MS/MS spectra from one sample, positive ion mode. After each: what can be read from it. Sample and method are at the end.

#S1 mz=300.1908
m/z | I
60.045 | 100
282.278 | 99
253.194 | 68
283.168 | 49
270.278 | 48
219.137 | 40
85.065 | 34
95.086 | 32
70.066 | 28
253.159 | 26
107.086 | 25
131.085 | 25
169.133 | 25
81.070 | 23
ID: Tentative composition C14H26N3O4+. Observed at 8.5 min.

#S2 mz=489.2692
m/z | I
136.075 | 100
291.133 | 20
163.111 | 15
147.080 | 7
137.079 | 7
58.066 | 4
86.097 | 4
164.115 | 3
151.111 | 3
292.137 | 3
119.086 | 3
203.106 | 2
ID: Formula candidates: C25H37N4O6+, score 0.10. Fragments with one fitting formula: 163.111 C11H15O+, 136.075 C8H10NO+. Observed at 8.5 min.

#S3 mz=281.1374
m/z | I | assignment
149.023 | 100 | C8H5O3+
150.026 | 96 | 
217.122 | 32 | C14H17O2+ (CH2O2 + H2O lost)
171.116 | 25 | C13H15+
57.070 | 19 | C4H9+
145.101 | 19 | C11H13+
189.127 | 18 | C13H17O+ (C2H4O4 lost)
151.028 | 17 | 
235.132 | 16 | C14H19O3+ (CH2O2 lost)
263.127 | 15 | C15H19O4+ (H2O lost)
85.065 | 14 | C5H9O+
93.070 | 14 | C7H9+
155.070 | 12 | C8H11O3+
95.086 | 11 | C7H11+
ID: Likely formula C15H20O5 ([M+H]+, ion C15H21O5+). Observed at 8.5 min.

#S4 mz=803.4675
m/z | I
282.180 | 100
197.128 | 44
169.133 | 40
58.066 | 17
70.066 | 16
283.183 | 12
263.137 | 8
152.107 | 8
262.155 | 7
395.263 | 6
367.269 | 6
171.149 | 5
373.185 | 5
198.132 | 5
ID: Fragments with one fitting formula: 171.149 C9H19N2O+, 169.133 C9H17N2O+, 152.107 C9H14NO+, 70.066 C4H8N+. Observed at 8.7 min.

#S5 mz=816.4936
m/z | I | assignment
296.196 | 100 | C15H26N3O3+
211.144 | 63 | C11H19N2O2+
183.149 | 44 | C10H19N2O+
489.270 | 35 | C25H37N4O6+
58.066 | 24 | C3H8N+
70.066 | 19 | C4H8N+
595.380 | 13 | C29H51N6O7+
331.189 | 11 | 
490.273 | 11 | 
270.144 | 11 | C12H20N3O4+
355.197 | 10 | 
263.138 | 9 | C14H19N2O3+
152.107 | 9 | C9H14NO+
297.200 | 8 | 
ID: Likely formula C40H65N9O9 ([M+H]+, ion C40H66N9O9+). Observed at 8.8 min.

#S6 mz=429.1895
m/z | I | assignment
181.085 | 100 | C10H13O3+
231.101 | 64 | C14H15O3+
358.138 | 45 | 
365.137 | 34 | C22H21O5+ (C2H8O2 lost)
166.062 | 32 | C9H10O3+•
380.159 | 28 | 
343.115 | 20 | 
233.117 | 20 | C14H17O3+
411.180 | 19 | C24H27O6+ (H2O lost)
328.128 | 18 | 
219.102 | 18 | C13H15O3+
349.143 | 16 | C22H21O4+ (C2H8O3 lost)
368.159 | 9 | 
371.148 | 9 | C21H23O6+ (C3H6O lost)
ID: Tentatively epiyangambin, COc1cc(C2OCC3C(c4cc(OC)c(OC)c(OC)c4)OCC23)cc(OC)c1OC (C24H30O8, [M+H-H2O]+). Observed at 8.8 min.
Candidates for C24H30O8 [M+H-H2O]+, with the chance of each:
  epiyangambin, COc1cc(C2OCC3C(c4cc(OC)c(OC)c(OC)c4)OCC23)cc(OC)c1OC 58%
  something else 42%

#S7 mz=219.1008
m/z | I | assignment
188.082 | 100 | C12H12O2+•
219.101 | 85 | C13H15O3+ precursor
204.077 | 75 | C12H12O3+•
201.163 | 32 | 
145.065 | 25 | C10H9O+ (C3H6O2 lost)
177.054 | 24 | C10H9O3+ (C3H6 lost)
159.117 | 21 | 
189.090 | 20 | 
145.101 | 17 | C11H13+ (C2H2O3 lost)
173.132 | 16 | 
159.080 | 15 | C11H11O+ (C2H4O2 lost)
191.143 | 15 | 
119.085 | 14 | C9H11+
189.055 | 14 | C11H9O3+ (C2H6 lost)
ID: Likely formula C13H14O3 ([M+H]+, ion C13H15O3+). This scan alone may not settle the call. Observed at 8.8 min.
Candidates, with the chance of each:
  (6,7-dimethoxynaphthalen-2-yl)methanol, COc1cc2ccc(CO)cc2cc1OC as [M+H]+ 6%
  (4,5-dimethoxynaphthalen-1-yl)methanol, COc1cccc2c(CO)ccc(OC)c12 as [M+H]+ 5%
  (5,8-dimethoxynaphthalen-2-yl)methanol, COc1ccc(OC)c2cc(CO)ccc12 as [M+H]+ 5%
  CC(=O)c1ccc2c(c1)C(O)C(C(C)(C)O)O2 as [M+H-H2O]+ 3%
  something else 81%

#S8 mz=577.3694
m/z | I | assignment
296.196 | 100 | C15H26N3O3+
211.143 | 66 | C11H19N2O2+
183.149 | 62 | C10H19N2O+
70.066 | 19 | C4H8N+
58.066 | 14 | C3H8N+
297.199 | 9 | 
171.149 | 6 | C9H19N2O+
169.097 | 3 | 
212.148 | 3 | 
184.153 | 3 | 
381.286 | 2 | 
185.096 | 2 | 
199.144 | 2 | 
136.075 | 2 | 
ID: Tentative composition C29H49N6O6+. Observed at 8.8 min.

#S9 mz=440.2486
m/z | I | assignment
199.107 | 100 | C9H15N2O3+
270.144 | 88 | C12H20N3O4+
128.071 | 22 | C6H10NO2+
58.066 | 22 | C3H8N+
256.128 | 21 | C11H18N3O4+
185.092 | 19 | C8H13N2O3+
95.086 | 18 | C7H11+
242.149 | 11 | C11H20N3O3+
171.116 | 10 | 
71.086 | 9 | C5H11+
173.096 | 6 | C12H13O+
228.134 | 6 | C10H18N3O3+
343.778 | 5 | 
195.116 | 5 | C15H15+
ID: Tentative composition C20H34N5O6+. Observed at 8.9 min.

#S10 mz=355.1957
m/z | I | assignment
199.107 | 100 | C9H15N2O3+
187.075 | 39 | C12H11O2+
128.070 | 27 | C6H10NO2+
315.158 | 24 | 
58.066 | 22 | C3H8N+
100.076 | 9 | C5H10NO+
171.112 | 9 | C8H15N2O2+
81.070 | 8 | C6H9+
270.143 | 6 | 
133.101 | 5 | C10H13+
176.119 | 4 | C10H14N3+
194.038 | 4 | 
319.223 | 4 | 
249.870 | 4 | 
ID: Tentative composition C16H27N4O5+. Observed at 8.9 min.

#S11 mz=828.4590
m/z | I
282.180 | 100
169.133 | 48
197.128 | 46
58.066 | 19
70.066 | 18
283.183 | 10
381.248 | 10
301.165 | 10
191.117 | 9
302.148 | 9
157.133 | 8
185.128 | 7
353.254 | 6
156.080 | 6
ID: Fragments with one fitting formula: 156.080 C11H10N+, 70.066 C4H8N+, 58.066 C3H8N+. Observed at 9.0 min.

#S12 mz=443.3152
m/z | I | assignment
315.230 | 100 | 
81.070 | 84 | C6H9+
69.070 | 57 | C5H9+
95.086 | 52 | C7H11+
109.101 | 29 | C8H13+
173.096 | 26 | C12H13O+
316.233 | 26 | 
397.308 | 15 | C27H41O2+ (CH2O2 lost)
123.117 | 13 | C9H15+
83.086 | 12 | C6H11+
197.132 | 10 | C15H17+
107.086 | 10 | C8H11+
145.101 | 10 | C11H13+
55.055 | 9 | C4H7+
ID: The ion is C28H43O4+. Observed at 9.0 min.

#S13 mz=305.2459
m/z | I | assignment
286.219 | 100 | 
111.117 | 64 | C8H15+
69.070 | 42 | C5H9+
75.026 | 36 | 
287.222 | 31 | 
121.101 | 31 | C9H13+
109.101 | 21 | C8H13+
81.070 | 19 | C6H9+
241.158 | 19 | 
147.080 | 18 | C10H11O+
147.116 | 17 | C11H15+
107.086 | 11 | C8H11+
199.148 | 11 | 
191.070 | 9 | 
ID: Tentative composition C20H33O2+. Observed at 9.0 min.

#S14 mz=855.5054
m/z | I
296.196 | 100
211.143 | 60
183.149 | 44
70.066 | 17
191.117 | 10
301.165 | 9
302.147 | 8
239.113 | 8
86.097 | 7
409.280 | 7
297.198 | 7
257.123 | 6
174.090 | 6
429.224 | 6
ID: Fragments with one fitting formula: 86.097 C5H12N+, 70.066 C4H8N+. Observed at 9.0 min.

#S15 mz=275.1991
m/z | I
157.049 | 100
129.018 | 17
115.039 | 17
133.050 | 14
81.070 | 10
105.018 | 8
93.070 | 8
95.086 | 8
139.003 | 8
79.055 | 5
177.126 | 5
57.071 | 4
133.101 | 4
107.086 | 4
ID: Tentative composition C18H27O2+. Much of the strong signal is not assigned to this ion. Observed at 9.1 min.

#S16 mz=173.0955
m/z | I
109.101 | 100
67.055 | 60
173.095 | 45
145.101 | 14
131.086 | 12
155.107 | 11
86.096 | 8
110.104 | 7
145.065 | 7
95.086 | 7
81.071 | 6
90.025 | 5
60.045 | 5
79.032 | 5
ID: The ion is C12H13O+. Observed at 9.1 min.

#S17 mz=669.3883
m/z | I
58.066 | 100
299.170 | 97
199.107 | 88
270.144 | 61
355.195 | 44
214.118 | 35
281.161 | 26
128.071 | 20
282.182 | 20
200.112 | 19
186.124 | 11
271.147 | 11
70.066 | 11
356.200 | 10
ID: Fragments with one fitting formula: 128.071 C6H10NO2+, 70.066 C4H8N+. Observed at 9.1 min.

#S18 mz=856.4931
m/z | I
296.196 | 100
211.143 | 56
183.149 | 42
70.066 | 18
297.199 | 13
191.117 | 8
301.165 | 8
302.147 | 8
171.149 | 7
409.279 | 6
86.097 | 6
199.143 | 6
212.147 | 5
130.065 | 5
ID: Fragments with one fitting formula: 130.065 C9H8N+, 86.097 C5H12N+, 70.066 C4H8N+. Observed at 9.2 min.

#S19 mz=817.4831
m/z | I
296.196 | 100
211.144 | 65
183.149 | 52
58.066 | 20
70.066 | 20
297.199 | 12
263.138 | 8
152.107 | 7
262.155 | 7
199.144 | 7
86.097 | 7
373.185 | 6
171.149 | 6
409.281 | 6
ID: Fragments with one fitting formula: 152.107 C9H14NO+, 86.097 C5H12N+, 70.066 C4H8N+. Observed at 9.3 min.

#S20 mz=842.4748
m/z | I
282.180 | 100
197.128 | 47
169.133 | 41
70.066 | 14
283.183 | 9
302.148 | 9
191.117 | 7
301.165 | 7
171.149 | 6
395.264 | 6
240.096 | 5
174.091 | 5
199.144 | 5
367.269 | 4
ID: Fragments with one fitting formula: 171.149 C9H19N2O+, 70.066 C4H8N+. Observed at 9.4 min.

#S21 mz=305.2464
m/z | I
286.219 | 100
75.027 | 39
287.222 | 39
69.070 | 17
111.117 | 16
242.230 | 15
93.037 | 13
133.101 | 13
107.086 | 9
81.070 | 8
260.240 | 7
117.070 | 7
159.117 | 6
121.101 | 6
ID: Tentative composition C20H33O2+. Observed at 9.5 min.

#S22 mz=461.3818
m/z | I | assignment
95.086 | 100 | C7H11+
69.070 | 97 | C5H9+
81.070 | 88 | C6H9+
109.101 | 59 | C8H13+
83.086 | 55 | C6H11+
67.055 | 45 | C5H7+
121.101 | 41 | C9H13+
123.117 | 39 | C9H15+
336.169 | 35 | 
107.086 | 33 | C8H11+
264.174 | 29 | 
135.117 | 28 | C10H15+
57.070 | 27 | C4H9+
404.234 | 26 | 
ID: Tentative composition C26H53O6+. Observed at 9.5 min.
Candidates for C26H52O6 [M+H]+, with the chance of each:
  [1,2,2,3,3-pentakis(hydroxymethyl)cycloicosyl]methanol, OCC1(CO)CCCCCCCCCCCCCCCCCC(CO)(CO)C1(CO)CO 10%
  something else 90%

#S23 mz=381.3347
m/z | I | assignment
95.086 | 100 | C7H11+
81.070 | 90 | C6H9+
109.101 | 67 | C8H13+
67.055 | 50 | C5H7+
123.117 | 37 | C9H15+
121.101 | 26 | C9H13+
363.325 | 24 | C24H43O2+ (H2O lost)
83.086 | 24 | C6H11+
345.315 | 20 | C24H41O+ (2 H2O lost)
69.070 | 20 | C5H9+
135.117 | 17 | C10H15+
107.086 | 11 | C8H11+
133.101 | 10 | C10H13+
57.070 | 10 | C4H9+
ID: Tentatively the lipid FA 24:1;O2 (C24H46O4, [M+H-H2O]+). Observed at 9.6 min.

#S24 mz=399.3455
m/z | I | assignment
81.070 | 100 | C6H9+
95.086 | 94 | C7H11+
109.101 | 55 | C8H13+
67.055 | 42 | C5H7+
123.117 | 18 | C9H15+
83.086 | 17 | C6H11+
363.326 | 16 | C24H43O2+ (2 H2O lost)
121.101 | 15 | C9H13+
135.116 | 15 | C10H15+
69.070 | 11 | C5H9+
93.070 | 11 | C7H9+
111.117 | 10 | C8H15+
147.116 | 9 | C11H15+
149.133 | 9 | C11H17+
ID: Likely formula C24H46O4 ([M+H]+, ion C24H47O4+). Observed at 9.6 min.
Candidates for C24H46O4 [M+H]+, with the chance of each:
  Dilauroyl peroxide, CCCCCCCCCCCC(=O)OOC(=O)CCCCCCCCCCC 7%
  CCCCCCCCCCCCCCCCC(C)(O)CC1(C)OC(=O)CC1O 4%
  something else 89%

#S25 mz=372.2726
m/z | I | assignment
187.111 | 100 | C13H15O+
81.070 | 29 | C6H9+
95.086 | 27 | C7H11+
125.096 | 20 | C8H13O+
57.070 | 20 | C4H9+
93.070 | 20 | C7H9+
109.101 | 19 | C8H13+
291.195 | 17 | C18H27O3+ (C2H11NO2 lost)
121.101 | 16 | C9H13+
137.096 | 16 | C9H13O+
79.055 | 10 | C6H7+
141.091 | 9 | C8H13O2+
245.190 | 9 | C17H25O+
111.044 | 8 | C6H7O2+
ID: Tentative composition C20H38NO5+. Observed at 9.6 min.

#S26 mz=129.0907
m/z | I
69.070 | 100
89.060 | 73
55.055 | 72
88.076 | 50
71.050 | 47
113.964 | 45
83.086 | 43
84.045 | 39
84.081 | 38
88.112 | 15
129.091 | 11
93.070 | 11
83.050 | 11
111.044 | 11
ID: Neutral losses: 2 H2O to 93.070, CH2O2 to 83.086, C2H6O to 83.050, C2H4O2 to 69.070. Fragments with one fitting formula: 89.060 C4H9O2+, 88.076 C4H10NO+, 84.081 C5H10N+, 84.045 C4H6NO+, 83.086 C6H11+, 83.050 C5H7O+, 71.050 C4H7O+, 69.070 C5H9+. Observed at 9.9 min.

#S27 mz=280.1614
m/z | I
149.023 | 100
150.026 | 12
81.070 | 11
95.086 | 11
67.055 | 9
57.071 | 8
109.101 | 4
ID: [M+H]+ of C16H22O4; a weak lead is Dibutyl phthalate, CCCCOC(=O)c1ccccc1C(=O)OCCCC or something close to it. What was isolated is the M+1 isotope of that ion. Observed at 10.0 min.

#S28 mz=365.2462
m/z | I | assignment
268.181 | 100 | C19H24O+•
365.245 | 75 | C25H33O2+ precursor
267.173 | 53 | C19H23O+ (C6H10O lost)
106.050 | 18 | 
269.185 | 15 | 
81.070 | 6 | C6H9+
121.101 | 6 | C9H13+
95.086 | 5 | C7H11+
60.045 | 4 | 
107.086 | 4 | 
223.148 | 4 | 
69.070 | 4 | 
109.101 | 4 | 
224.156 | 4 | 
ID: Tentative composition C25H33O2+. Observed at 10.0 min.

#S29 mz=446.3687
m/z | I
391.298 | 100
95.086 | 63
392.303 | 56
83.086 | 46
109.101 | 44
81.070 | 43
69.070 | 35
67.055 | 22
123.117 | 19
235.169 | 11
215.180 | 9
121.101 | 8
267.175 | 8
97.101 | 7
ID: Fragments with one fitting formula: 123.117 C9H15+, 121.101 C9H13+, 109.101 C8H13+, 97.101 C7H13+, 95.086 C7H11+, 83.086 C6H11+, 81.070 C6H9+, 69.070 C5H9+, 67.055 C5H7+. Observed at 10.2 min.

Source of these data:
The study covers: Bacteria, Fungi
MS platform: Q Exactive Plus
Study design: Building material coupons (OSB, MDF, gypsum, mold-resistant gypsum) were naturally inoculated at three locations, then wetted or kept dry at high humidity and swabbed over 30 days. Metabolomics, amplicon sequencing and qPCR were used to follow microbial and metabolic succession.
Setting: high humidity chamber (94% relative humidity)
Material: building material coupon swab
Data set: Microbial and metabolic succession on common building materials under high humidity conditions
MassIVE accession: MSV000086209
